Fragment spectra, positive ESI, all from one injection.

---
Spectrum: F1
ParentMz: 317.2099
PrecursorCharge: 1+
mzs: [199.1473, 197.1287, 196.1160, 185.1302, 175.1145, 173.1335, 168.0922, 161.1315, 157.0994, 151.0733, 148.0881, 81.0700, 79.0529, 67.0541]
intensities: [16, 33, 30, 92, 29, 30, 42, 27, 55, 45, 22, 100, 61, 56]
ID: Composition C20H29O3+; not identified further. RT 0.3 min.

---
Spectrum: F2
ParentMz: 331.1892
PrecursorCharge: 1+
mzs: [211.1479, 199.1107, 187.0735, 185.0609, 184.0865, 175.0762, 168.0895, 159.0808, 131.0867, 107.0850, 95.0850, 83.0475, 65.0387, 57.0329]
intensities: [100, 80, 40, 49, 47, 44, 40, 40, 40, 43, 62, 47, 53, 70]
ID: Composition C20H27O4+; not identified further. RT 1.1 min.

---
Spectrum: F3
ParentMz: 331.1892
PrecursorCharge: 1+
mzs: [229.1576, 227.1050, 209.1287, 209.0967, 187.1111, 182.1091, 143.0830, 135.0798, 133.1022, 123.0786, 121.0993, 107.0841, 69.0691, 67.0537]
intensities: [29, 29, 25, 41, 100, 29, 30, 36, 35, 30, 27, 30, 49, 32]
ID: Ion C20H27O4+, likely [M+H]+ of C20H26O4; structure open. RT 1.0 min.

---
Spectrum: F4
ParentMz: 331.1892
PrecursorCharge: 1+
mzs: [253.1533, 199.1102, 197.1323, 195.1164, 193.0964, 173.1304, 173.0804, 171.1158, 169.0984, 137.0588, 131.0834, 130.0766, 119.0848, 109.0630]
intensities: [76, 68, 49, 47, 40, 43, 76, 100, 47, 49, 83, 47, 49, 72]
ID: Composition C20H27O4+; not identified further. RT 1.0 min.

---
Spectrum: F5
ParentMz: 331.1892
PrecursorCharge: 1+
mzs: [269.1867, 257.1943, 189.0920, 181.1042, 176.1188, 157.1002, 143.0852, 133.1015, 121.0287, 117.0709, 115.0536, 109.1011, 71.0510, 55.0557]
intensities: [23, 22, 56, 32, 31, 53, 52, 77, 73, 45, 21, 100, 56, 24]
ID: Composition C20H27O4+; not identified further. RT 1.0 min.

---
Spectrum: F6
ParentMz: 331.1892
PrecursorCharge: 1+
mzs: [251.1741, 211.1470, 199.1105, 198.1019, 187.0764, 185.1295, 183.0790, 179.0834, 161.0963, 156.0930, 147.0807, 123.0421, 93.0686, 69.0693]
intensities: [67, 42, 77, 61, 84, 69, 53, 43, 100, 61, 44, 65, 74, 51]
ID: Composition C20H27O4+; not identified further. RT 1.0 min.

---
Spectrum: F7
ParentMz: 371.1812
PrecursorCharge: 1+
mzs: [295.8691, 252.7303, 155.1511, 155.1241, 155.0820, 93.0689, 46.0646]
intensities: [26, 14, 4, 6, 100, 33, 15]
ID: By mass alone: 155.0820 C7H11N2O2+, 46.0646 C2H8N+. RT 1.0 min.

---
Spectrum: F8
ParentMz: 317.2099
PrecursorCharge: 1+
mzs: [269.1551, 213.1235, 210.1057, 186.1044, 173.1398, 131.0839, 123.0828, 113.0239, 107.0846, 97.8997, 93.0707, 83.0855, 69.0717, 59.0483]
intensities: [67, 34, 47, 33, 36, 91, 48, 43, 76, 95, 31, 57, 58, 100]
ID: Ion C20H29O3+, likely [M+H]+ of C20H28O3; structure open. Much of the strong signal is not assigned to this ion. RT 0.2 min.

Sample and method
Species: Sandwithia guyanensis
MS platform: 6520 Quadrupole Time-of-Flight LC/MS
Preparation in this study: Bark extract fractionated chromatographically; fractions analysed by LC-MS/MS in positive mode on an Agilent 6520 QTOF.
Fraction: F14
Material: bark
Project: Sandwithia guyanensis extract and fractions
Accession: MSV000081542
